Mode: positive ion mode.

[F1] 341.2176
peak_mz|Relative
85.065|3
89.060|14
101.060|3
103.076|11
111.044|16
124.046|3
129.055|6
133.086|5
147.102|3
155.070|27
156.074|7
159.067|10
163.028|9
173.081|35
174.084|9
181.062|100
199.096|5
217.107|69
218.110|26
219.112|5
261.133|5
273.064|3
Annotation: C15H33O8+; most likely C15H32O8 as [M+H]+. No structure assigned. Some main peaks are unassigned, so the spectrum may be mixed. Retention 141 s.

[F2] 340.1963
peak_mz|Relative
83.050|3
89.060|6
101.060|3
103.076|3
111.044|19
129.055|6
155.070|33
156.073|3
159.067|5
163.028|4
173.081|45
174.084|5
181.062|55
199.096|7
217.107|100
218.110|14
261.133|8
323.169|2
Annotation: C14H30NO8+; most likely C14H26O8 as [M+NH4]+. No structure assigned. Some main peaks are unassigned, so the spectrum may be mixed. Retention 142 s.

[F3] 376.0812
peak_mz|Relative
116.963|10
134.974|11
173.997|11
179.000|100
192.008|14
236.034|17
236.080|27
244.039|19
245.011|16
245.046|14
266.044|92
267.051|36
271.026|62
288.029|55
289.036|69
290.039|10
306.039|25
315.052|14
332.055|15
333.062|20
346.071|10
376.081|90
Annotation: Losses from the precursor: CH2O to 346.071, C5H8O4 to 244.039. Candidate ion formulas, none certain: C13H18N3O8S+, score 0.39. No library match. Retention 142 s.

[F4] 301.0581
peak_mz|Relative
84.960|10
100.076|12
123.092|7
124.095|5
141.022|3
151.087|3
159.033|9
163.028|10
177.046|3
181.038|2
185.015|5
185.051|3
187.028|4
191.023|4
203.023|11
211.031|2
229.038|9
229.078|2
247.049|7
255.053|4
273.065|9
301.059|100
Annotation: Likely metal adduct ion. Estimated probability 0.79. Retention 144 s.

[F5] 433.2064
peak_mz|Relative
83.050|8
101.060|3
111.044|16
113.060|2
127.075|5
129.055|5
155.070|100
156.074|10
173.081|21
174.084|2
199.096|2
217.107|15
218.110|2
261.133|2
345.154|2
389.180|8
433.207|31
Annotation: [M+H]+ of C20H32O10; best candidate, uncertain: 1,4,7,14,17,20-hexaoxacyclohexacosane-8,13,21,26-tetrone, O=C1CCCCC(=O)OCCOCCOC(=O)CCCCC(=O)OCCOCCO1. Likely class: Carboxylic acids and derivatives. Estimated probability 0.67. Retention 144 s.
Candidates for C20H32O10 [M+H]+, with the chance of each: 0.67 1,4,7,14,17,20-hexaoxacyclohexacosane-8,13,21,26-tetrone, O=C1CCCCC(=O)OCCOCCOC(=O)CCCCC(=O)OCCOCCO1; 0.33 something else
Peak assignments: 83.050: C5H7O+; 111.044: C6H7O2+; 127.075: C7H11O2+; 129.055: C6H9O3+; 217.107: C10H17O5+; 389.180: C18H29O9+; 433.207: C20H33O10+ (precursor)

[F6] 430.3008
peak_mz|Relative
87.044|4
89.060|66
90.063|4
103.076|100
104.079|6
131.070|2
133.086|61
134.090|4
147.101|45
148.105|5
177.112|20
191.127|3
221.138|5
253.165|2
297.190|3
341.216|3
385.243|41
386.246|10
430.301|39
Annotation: Losses from the precursor: C2H7N to 385.243. By mass alone: 89.060 C4H9O2+. Often a marker: 89.060 (polyethylene glycol unit); isomers are possible. No formula scored well. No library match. Retention 144 s.

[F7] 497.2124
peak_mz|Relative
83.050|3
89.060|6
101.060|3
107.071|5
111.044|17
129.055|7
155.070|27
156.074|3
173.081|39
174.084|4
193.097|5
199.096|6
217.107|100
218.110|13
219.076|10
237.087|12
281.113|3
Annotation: Likely magnesium adduct ion: MgC17H37N4O9S+. This scan alone may not settle the call. Estimated probability 0.74. Retention 145 s.

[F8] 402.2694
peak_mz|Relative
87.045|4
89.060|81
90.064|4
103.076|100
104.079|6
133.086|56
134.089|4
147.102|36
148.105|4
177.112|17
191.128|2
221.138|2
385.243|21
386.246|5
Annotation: [M+NH4]+ of C17H36O9, probably COCCOCCOCCOCCOCCOCCOCCOCCO. Likely class: Organooxygen compounds. Estimated probability 0.77. Retention 145 s.
Candidates for C17H36O9 [M+NH4]+, with the chance of each: 0.77 COCCOCCOCCOCCOCCOCCOCCOCCO; 0.23 something else
Peak assignments: 89.060: C4H9O2+; 103.076: C5H11O2+ from *CCOCCOC; 147.102: C7H15O3+ from *CCOCCOCCOC; 177.112: C8H17O4+; 385.243: C17H37O9+

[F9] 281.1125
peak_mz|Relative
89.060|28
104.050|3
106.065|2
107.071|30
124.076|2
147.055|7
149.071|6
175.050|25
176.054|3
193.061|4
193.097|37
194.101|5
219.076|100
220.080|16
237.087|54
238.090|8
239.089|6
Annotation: By mass alone: 89.060 C4H9O2+. Often a marker: 89.060 (polyethylene glycol unit); isomers are possible. Candidate ion formulas, none certain: C13H17N2O5+, score 0.31. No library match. Retention 146 s.

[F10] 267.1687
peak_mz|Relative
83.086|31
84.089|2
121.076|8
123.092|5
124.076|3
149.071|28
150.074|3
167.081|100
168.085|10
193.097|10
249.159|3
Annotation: Tentative composition C14H23N2O3+. Estimated probability 0.86. Retention 146 s.
Peak assignments: 83.086: C6H11+; 121.076: C7H9N2+; 123.092: C7H11N2+; 149.071: C8H9N2O+; 167.081: C8H11N2O2+; 193.097: C10H13N2O2+

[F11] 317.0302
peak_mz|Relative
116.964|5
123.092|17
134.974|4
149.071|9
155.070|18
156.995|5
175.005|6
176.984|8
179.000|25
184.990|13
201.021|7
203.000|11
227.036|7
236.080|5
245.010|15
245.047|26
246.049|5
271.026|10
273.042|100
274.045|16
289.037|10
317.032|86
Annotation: Losses from the precursor: CO to 289.037, CO2 to 273.042, CH2O2 to 271.026, C5H8O4 to 184.990. Candidate ion formulas, none certain: C9H15KN2O6P+, score 0.13. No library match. Retention 146 s.

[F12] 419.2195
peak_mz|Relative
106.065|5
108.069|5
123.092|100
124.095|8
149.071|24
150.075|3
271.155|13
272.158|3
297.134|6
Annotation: Tentatively Cc1ccc(NC(=O)NC(C)c2ccccn2)cc1NC(=O)NC(C)c1ccccn1 or a related isomer (C23H26N6O2, [M+H]+). Likely class: Benzene and substituted derivatives. Estimated probability 0.51. Retention 148 s.
Peak assignments: 106.065: C7H8N+; 123.092: C7H11N2+; 149.071: C8H9N2O+; 271.155: C15H19N4O+; 297.134: C16H17N4O2+

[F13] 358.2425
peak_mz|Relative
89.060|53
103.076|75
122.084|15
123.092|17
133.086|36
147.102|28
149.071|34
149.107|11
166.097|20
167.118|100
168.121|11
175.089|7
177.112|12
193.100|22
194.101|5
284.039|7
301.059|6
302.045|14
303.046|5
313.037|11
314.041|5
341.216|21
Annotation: Composition C15H36NO8+; not identified further. Estimated probability 0.99. Retention 148 s.
Peak assignments: 89.060: C4H9O2+; 103.076: C5H11O2+; 147.102: C7H15O3+; 177.112: C8H17O4+; 341.216: C15H33O8+

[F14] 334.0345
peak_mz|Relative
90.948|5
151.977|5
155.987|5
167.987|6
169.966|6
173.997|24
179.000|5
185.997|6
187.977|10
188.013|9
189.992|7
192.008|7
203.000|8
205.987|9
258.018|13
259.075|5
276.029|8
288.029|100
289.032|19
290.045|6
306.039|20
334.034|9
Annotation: Likely iron adduct ion: FeC11H18O8+. Estimated probability 0.80. Retention 149 s.

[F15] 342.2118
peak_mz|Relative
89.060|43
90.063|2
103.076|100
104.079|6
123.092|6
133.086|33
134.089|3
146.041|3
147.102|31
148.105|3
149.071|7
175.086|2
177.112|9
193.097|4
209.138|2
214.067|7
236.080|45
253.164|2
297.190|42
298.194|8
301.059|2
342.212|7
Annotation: Tentatively COCCOCCOCCOCCOCCOCCOC=O or a related isomer (C14H28O8, [M+NH4]+). Estimated probability 0.51. Retention 150 s.
Candidates for C14H28O8 [M+NH4]+, with the chance of each: 0.33 COCCOCCOCCOCCOCCOCCOC=O; 0.67 something else
Peak assignments: 89.060: C4H9O2+; 103.076: C5H11O2+; 147.102: C7H15O3+; 177.112: C8H17O4+; 297.190: C13H29O7+; 342.212: C14H32NO8+ (precursor)

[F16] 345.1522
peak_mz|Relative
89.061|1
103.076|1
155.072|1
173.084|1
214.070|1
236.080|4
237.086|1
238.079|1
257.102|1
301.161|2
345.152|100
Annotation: Tentative composition C14H26NaO8+. Estimated probability 0.51. Retention 150 s.
Candidates for C14H26O8 [M+Na]+, with the chance of each: 0.08 bis[2-(2-hydroxyethoxy)ethyl] hexanedioate, O=C(CCCCC(=O)OCCOCCO)OCCOCCO; 0.04 O=C(O)CCCCC(=O)OCCOCCOCCOCCO; 0.04 bis[2-(2-methoxyethoxy)ethyl] butanedioate, COCCOCCOC(=O)CCC(=O)OCCOCCOC; 0.84 something else
Peak assignments: 89.061: C4H9O2+; 103.076: C5H11O2+; 301.161: C13H26NaO6+; 345.152: C14H26NaO8+ (precursor)

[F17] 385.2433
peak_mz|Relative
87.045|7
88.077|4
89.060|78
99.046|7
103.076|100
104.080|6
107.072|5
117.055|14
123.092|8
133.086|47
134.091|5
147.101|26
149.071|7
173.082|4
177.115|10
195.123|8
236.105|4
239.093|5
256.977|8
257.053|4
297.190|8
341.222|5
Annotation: [M+H]+ of C17H36O9; best candidate, uncertain: COCCOCCOCCOCCOCCOCCOCCOCCO. Likely class: Organooxygen compounds. Estimated probability 0.51. Retention 151 s.
Candidates for C17H36O9 [M+H]+, with the chance of each: 0.51 COCCOCCOCCOCCOCCOCCOCCOCCO; 0.49 something else
Peak assignments: 87.045: C4H7O2+; 89.060: C4H9O2+; 99.046: C5H7O2+; 103.076: C5H11O2+; 107.072: C4H11O3+; 117.055: C5H9O3+; 147.101: C7H15O3+; 195.123: C8H19O5+; 297.190: C13H29O7+

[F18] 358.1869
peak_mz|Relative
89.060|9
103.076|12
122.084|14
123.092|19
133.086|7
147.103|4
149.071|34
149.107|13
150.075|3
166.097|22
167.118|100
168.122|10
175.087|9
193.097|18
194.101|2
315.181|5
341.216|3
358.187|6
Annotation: C18H24N5O3+; most likely C18H23N5O3 as [M+H]+. No structure assigned. Estimated probability 0.86. Retention 151 s.
Peak assignments: 103.076: C5H11O2+; 123.092: C7H11N2+; 149.071: C8H9N2O+; 149.107: C9H13N2+; 166.097: C8H12N3O+; 167.118: C9H15N2O+; 175.087: C10H11N2O+; 193.097: C10H13N2O2+; 315.181: C17H23N4O2+; 358.187: C18H24N5O3+ (precursor)

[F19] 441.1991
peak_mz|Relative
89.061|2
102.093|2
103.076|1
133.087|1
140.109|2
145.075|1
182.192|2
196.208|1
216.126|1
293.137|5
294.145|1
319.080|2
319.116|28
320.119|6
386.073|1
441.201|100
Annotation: C23H26N6NaO2+; most likely C23H26N6O2 as [M+Na]+. No structure assigned. Likely class: Benzene and substituted derivatives. This ion alone may not settle the call. Estimated probability 0.83. Retention 152 s.
Peak assignments: 102.093: C5H12NO+; 140.109: C8H14NO+; 441.201: C23H26N6NaO2+ (precursor)

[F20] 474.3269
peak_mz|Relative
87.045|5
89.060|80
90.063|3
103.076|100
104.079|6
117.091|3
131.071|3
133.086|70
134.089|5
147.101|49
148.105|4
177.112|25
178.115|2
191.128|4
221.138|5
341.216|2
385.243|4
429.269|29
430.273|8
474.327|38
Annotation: C21H48NO10+; most likely C21H44O10 as [M+NH4]+. No structure assigned. Likely class: Organooxygen compounds. This scan alone may not settle the call. Estimated probability 0.91. Retention 152 s.
Peak assignments: 87.045: C4H7O2+; 89.060: C4H9O2+; 103.076: C5H11O2+; 147.101: C7H15O3+; 177.112: C8H17O4+; 221.138: C10H21O5+; 429.269: C19H41O10+; 474.327: C21H48NO10+ (precursor)

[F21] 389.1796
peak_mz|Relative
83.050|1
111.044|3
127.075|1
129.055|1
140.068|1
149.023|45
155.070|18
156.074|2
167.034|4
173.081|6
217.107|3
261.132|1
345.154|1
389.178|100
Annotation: [M+H]+ of C18H28O9; best candidate, uncertain: 1,4,7,14,17-pentaoxacyclotricosane-8,13,18,23-tetrone, O=C1CCCCC(=O)OCCOC(=O)CCCCC(=O)OCCOCCO1. Estimated probability 0.63. Retention 153 s.
Candidates for C18H28O9 [M+H]+, with the chance of each: 0.63 1,4,7,14,17-pentaoxacyclotricosane-8,13,18,23-tetrone, O=C1CCCCC(=O)OCCOC(=O)CCCCC(=O)OCCOCCO1; 0.37 something else
Peak assignments: 111.044: C6H7O2+; 149.023: C8H5O3+; 167.034: C8H7O4+; 217.107: C10H17O5+; 389.178: C18H29O9+ (precursor)

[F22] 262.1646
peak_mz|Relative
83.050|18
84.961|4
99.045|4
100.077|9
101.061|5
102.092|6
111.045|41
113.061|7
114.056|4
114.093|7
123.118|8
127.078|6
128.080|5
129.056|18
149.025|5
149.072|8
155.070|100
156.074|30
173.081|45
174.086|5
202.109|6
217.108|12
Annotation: C12H24NO5+; most likely C12H20O5 as [M+NH4]+. No structure assigned. This scan alone may not settle the call. Estimated probability 0.81. Retention 156 s.
Peak assignments: 83.050: C5H7O+; 99.045: C5H7O2+; 101.061: C5H9O2+; 111.045: C6H7O2+; 113.061: C6H9O2+; 123.118: C9H15+; 129.056: C6H9O3+; 202.109: C9H16NO4+; 217.108: C10H17O5+

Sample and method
Organism: Homo sapiens
Instrument: Q Exactive
Preparation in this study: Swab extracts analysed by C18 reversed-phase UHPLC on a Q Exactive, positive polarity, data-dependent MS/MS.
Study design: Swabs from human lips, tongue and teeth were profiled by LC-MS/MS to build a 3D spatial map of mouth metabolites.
Material: mouth swab
Method: C18 RP-UHPLC, Q Exactive, positive mode
Dataset: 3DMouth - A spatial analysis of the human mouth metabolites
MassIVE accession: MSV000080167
